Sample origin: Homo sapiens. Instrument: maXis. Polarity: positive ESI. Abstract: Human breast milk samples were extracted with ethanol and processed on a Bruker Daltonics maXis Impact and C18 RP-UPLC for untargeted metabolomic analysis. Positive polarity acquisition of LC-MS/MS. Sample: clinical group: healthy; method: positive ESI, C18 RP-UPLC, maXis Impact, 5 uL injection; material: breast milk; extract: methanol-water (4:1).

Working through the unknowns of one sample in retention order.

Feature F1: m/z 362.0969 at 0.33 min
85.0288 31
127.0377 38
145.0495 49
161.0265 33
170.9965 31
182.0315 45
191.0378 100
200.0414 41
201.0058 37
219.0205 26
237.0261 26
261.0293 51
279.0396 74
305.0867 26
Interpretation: Fragments with one fitting formula: 85.0288 C4H5O2+.

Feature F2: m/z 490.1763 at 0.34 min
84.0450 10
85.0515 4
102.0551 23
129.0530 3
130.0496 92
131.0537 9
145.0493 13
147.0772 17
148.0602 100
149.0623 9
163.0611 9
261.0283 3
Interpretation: Likely magnesium adduct ion: MgC17H30N4O11+.

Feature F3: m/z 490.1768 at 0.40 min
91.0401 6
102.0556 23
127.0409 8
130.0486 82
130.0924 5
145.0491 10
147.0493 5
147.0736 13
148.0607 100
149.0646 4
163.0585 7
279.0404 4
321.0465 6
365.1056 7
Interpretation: Likely magnesium adduct ion: MgC17H30N4O11+.

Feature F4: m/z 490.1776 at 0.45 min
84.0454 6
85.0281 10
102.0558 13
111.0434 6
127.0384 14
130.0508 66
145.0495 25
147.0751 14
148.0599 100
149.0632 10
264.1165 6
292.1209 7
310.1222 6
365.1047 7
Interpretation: Likely magnesium adduct ion: MgC17H30N4O11+.

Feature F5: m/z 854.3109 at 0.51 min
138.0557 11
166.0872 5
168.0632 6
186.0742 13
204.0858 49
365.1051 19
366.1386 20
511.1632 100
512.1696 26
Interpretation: [M+H]+ of C32H55NO25; probably Glycan LNFP I, CC(=O)NC1C(OC2C(O)C(CO)OC(OC3C(CO)OC(O)C(O)C3O)C2O)OC(CO)C(O)C1OC1OC(CO)C(O)C(O)C1OC1OC(C)C(O)C(O)C1O or a near isomer. Class: Organooxygen compounds. This scan alone may not settle the call.
Fragment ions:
- m/z 138.0557 C7H8NO2+
- m/z 204.0858 C8H14NO5+
- m/z 365.1051 C24H15NO3+•
- m/z 366.1386 C14H24NO10+
- m/z 511.1632 C20H31O15+
Structure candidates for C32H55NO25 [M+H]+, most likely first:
- CC(=O)NC1C(OC2C(CO)OC(OC3C(CO)OC(O)C(O)C3O)C(O)C2O)OC(CO)C(OC2OC(CO)C(O)C(O)C2O)C1OC1OC(C)C(O)C(O)C1O: 0.04
- Glycan LNFP III, CC(=O)NC1C(OC2C(O)C(CO)OC(OC3C(CO)OC(O)C(O)C3O)C2O)OC(CO)C(OC2OC(CO)C(O)C(O)C2O)C1OC1OC(C)C(O)C(O)C1O: 0.04
- Glycan LNFP I, CC(=O)NC1C(OC2C(O)C(CO)OC(OC3C(CO)OC(O)C(O)C3O)C2O)OC(CO)C(O)C1OC1OC(CO)C(O)C(O)C1OC1OC(C)C(O)C(O)C1O: 0.04
- Lacto-N-fucopentaose-2, CC(=O)NC1C(OC2C(O)C(CO)OC(OC(C(O)CO)C(O)C(O)C=O)C2O)OC(CO)C(OC2OC(C)C(O)C(O)C2O)C1OC1OC(CO)C(O)C(O)C1O: 0.04
- CC(=O)NC1C(OC2C(O)C(CO)OC(OC3C(CO)OC(O)C(O)C3O)C2O)OC(CO)C(OC2OC(C)C(O)C(O)C2O)C1OC1OC(CO)C(O)C(O)C1O: 0.03
- other: 0.81

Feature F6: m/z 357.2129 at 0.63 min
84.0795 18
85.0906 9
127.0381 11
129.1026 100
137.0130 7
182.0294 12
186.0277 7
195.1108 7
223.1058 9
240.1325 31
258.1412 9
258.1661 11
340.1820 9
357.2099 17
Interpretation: Best ion formula, uncertain: C16H29N4O5+.
Fragment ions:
- m/z 127.0381 C6H7O3+
- m/z 129.1026 C6H13N2O+
- m/z 357.2099 precursor
Structure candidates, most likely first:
- C=C(NC(C)=O)C(=O)NC(CCCCN)C(=O)NC(C(=O)O)C(C)C as [M+H]+ (in silico): 0.05
- Lys-Glu-Val, CC(C)C(NC(=O)C(CCC(=O)O)NC(=O)C(N)CCCCN)C(=O)O as [M+H-H2O]+: 0.05
- other: 0.90

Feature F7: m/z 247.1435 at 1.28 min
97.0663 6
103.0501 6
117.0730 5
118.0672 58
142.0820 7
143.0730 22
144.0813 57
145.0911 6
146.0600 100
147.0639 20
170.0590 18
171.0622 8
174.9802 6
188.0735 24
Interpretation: Best ion formula, uncertain: C14H19N2O2+. This scan alone may not settle the call.
Fragment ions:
- m/z 103.0501 C3H7N2O2+
- m/z 143.0730 C10H9N+•
- m/z 144.0813 C10H10N+
- m/z 146.0600 C9H8NO+
- m/z 170.0590 C11H8NO+ loss of C3H11NO

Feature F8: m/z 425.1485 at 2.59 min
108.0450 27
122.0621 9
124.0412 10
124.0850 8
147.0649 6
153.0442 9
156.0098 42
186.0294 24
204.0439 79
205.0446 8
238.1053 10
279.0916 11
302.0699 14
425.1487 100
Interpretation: Likely formula C18H24N4O6S ([M+H]+, ion C18H25N4O6S+). Class: Benzene and substituted derivatives.
Fragment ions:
- m/z 108.0450 C6H6NO+
- m/z 147.0649 C6H11O4+
- m/z 156.0098 C4H4N4OS+•
- m/z 238.1053 C10H14N4O3+•
- m/z 279.0916 C12H15N4O2S+
- m/z 302.0699 C12H16NO6S+
- m/z 425.1487 precursor
Structure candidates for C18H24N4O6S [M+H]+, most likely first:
- Cc1cc(C)nc(NS(=O)(=O)c2ccc(NC3OC(C)C(O)C(O)C3O)cc2)n1 (in silico): 0.22
- other: 0.78

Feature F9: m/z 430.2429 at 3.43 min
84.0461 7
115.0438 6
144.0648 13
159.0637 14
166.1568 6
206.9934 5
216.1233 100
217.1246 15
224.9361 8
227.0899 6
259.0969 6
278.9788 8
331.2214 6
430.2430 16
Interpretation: Best ion formula, uncertain: C21H36NO8+. This scan alone may not settle the call.
Fragment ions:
- m/z 144.0648 C6H10NO3+
- m/z 216.1233 C10H18NO4+
- m/z 430.2430 precursor

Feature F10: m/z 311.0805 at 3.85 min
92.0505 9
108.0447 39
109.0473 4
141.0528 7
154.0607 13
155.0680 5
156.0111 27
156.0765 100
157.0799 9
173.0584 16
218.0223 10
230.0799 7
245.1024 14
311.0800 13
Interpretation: [M+H]+ of C12H14N4O4S, probably Sulfadimethoxine, COc1cc(NS(=O)(=O)c2ccc(N)cc2)nc(OC)n1. Class: Benzene and substituted derivatives.
Fragment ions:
- m/z 108.0447 C6H6NO+
- m/z 154.0607 C6H8N3O2+
- m/z 156.0111 C6H6NO2S+
- m/z 156.0765 C6H10N3O2+
- m/z 173.0584 C9H7N3O+•
- m/z 218.0223 C6H8N3O4S+ loss of C6H7N
- m/z 245.1024 C12H13N4O2+ loss of H2O2S
- m/z 311.0800 precursor
Structure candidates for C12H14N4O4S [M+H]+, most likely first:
- Sulfadimethoxine, COc1cc(NS(=O)(=O)c2ccc(N)cc2)nc(OC)n1: 0.78
- sulphamoprine, COc1cc(OC)nc(NS(=O)(=O)c2ccc(N)cc2)n1: 0.09
- Sulfadoxine, COc1ncnc(NS(=O)(=O)c2ccc(N)cc2)c1OC: 0.05
- other: 0.08

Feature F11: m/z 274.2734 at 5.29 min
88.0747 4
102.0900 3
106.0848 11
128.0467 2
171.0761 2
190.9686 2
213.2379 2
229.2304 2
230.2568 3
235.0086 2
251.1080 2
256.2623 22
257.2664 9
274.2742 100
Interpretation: The ion is C16H36NO2+.

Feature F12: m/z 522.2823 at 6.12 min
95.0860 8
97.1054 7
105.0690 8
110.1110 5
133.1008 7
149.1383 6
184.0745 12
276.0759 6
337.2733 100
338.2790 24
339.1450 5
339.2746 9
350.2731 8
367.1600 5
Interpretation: Best ion formula, uncertain: C24H45NO9P+. Class: Glycerophospholipids.
Fragment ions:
- m/z 95.0860 C7H11+
- m/z 105.0690 C8H9+
- m/z 133.1008 C10H13+
- m/z 337.2733 C21H37O3+

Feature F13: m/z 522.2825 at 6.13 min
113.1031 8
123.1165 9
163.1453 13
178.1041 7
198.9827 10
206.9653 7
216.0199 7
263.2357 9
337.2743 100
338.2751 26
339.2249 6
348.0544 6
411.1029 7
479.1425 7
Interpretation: Best ion formula, uncertain: C24H45NO9P+. Class: Glycerophospholipids.
Fragment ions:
- m/z 123.1165 C9H15+
- m/z 263.2357 C18H31O+
- m/z 337.2743 C21H37O3+

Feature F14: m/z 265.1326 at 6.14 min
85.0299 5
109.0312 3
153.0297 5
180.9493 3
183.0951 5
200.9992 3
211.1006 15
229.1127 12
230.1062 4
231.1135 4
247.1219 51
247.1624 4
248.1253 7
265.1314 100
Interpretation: Mass differences fit H2O to 247.1219. Candidate ion formulas, none certain: C17H17N2O+ 0.65. If right, neutral C17H16N2O, [M+H]+.

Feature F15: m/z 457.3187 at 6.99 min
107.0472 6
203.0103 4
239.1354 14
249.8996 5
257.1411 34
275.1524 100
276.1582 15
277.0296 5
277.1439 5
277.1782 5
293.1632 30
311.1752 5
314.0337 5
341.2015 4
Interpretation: Candidate ion formulas, none certain: C24H46N2O4P+ 0.31.

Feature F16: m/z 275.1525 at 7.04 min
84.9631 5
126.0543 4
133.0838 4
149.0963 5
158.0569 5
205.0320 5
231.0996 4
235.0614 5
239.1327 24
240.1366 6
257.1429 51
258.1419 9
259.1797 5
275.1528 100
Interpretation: Mass differences fit H2O to 257.1429.

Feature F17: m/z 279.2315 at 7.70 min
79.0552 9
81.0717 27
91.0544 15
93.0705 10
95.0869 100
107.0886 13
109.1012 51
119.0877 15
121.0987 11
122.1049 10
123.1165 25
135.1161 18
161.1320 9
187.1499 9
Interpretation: The ion is C18H31O2+. This scan alone may not settle the call.

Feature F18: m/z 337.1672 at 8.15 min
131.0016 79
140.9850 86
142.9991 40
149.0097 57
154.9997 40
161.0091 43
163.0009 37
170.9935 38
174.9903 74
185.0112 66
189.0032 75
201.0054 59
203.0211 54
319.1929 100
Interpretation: Reads as metal adduct ion. This scan alone may not settle the call.

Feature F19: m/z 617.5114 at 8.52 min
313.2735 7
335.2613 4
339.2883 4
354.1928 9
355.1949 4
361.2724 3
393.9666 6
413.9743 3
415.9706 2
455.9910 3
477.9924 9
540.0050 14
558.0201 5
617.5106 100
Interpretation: The ion is C37H70NaO5+. This scan alone may not settle the call.

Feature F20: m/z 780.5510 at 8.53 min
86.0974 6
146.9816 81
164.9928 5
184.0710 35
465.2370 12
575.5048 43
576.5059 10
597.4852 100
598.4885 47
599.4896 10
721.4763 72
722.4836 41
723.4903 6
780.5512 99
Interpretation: A weak lead: PC 34:2, C42H80NO8P, [M+Na]+.
Fragment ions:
- m/z 86.0974 C5H12N+
- m/z 146.9816 C2H5NaO4P+
- m/z 164.9928 C2H7NaO5P+
- m/z 465.2370 C23H39NaO6P+
- m/z 575.5048 C37H67O4+
- m/z 721.4763 C39H71NaO8P+ loss of C3H9N
- m/z 722.4836 C39H72NaO8P+•
- m/z 723.4903 C39H73NaO8P+ loss of C3H7N
- m/z 780.5512 precursor

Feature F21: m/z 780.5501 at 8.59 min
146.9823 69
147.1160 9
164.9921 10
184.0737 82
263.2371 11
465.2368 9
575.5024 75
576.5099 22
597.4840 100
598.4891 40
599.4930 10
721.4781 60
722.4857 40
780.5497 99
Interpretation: A weak lead: PC 34:2, C42H80NO8P, [M+Na]+.
Fragment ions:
- m/z 146.9823 C2H5NaO4P+
- m/z 147.1160 C11H15+
- m/z 164.9921 C2H7NaO5P+
- m/z 263.2371 C18H31O+
- m/z 465.2368 C23H39NaO6P+
- m/z 721.4781 C39H71NaO8P+ loss of C3H9N
- m/z 722.4857 C39H72NaO8P+•
- m/z 780.5497 precursor

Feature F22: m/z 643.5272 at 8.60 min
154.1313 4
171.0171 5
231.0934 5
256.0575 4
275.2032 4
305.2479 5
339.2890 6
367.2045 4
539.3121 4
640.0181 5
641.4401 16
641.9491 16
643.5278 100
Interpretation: Best ion formula, uncertain: C39H72NaO5+. This scan alone may not settle the call.

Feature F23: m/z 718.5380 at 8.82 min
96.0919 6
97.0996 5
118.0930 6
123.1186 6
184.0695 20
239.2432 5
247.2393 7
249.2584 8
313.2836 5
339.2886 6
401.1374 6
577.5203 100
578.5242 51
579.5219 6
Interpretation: The ion is C39H77NO8P+. Class: Glycerophospholipids. This scan alone may not settle the call.
Fragment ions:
- m/z 249.2584 C18H33+
- m/z 339.2886 C21H39O3+
- m/z 577.5203 C37H69O4+
- m/z 578.5242 C33H73NO4P+

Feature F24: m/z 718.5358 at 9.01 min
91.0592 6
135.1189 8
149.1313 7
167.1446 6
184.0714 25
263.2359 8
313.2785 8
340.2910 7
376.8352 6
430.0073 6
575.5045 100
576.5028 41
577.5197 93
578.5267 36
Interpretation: The ion is C39H77NO8P+. Class: Glycerophospholipids. This scan alone may not settle the call.
Fragment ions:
- m/z 263.2359 C18H31O+
- m/z 575.5045 C37H67O4+
- m/z 577.5197 C37H69O4+
- m/z 578.5267 C33H73NO4P+

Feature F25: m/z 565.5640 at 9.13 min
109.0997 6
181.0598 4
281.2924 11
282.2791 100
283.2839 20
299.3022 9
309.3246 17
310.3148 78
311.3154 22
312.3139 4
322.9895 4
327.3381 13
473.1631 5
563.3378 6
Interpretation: The ion is C36H73N2O2+. This scan alone may not settle the call.

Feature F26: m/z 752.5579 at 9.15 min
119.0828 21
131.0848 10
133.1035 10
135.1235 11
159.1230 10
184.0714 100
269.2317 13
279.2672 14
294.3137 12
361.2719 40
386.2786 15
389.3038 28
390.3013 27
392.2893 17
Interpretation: The ion is C43H79NO7P+.

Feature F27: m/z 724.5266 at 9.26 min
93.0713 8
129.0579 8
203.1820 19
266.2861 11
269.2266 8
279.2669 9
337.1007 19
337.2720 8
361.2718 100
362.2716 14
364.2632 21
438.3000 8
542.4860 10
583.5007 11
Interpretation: A weak lead: PE O-36:5, C41H74NO7P, [M+H]+.
Fragment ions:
- m/z 269.2266 C20H29+
- m/z 279.2669 C19H35O+
- m/z 337.2720 C21H37O3+
- m/z 361.2718 C23H37O3+
- m/z 364.2632 C25H34NO+
- m/z 438.3000 C21H45NO6P+

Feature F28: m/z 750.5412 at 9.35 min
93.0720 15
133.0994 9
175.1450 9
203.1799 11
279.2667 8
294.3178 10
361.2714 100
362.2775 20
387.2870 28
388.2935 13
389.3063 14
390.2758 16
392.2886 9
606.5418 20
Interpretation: The ion is C43H77NO7P+. This scan alone may not settle the call.

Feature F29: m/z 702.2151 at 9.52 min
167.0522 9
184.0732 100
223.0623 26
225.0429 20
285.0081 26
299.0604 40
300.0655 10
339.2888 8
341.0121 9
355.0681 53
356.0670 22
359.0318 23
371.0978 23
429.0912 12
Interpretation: Reads as siloxane background ion.
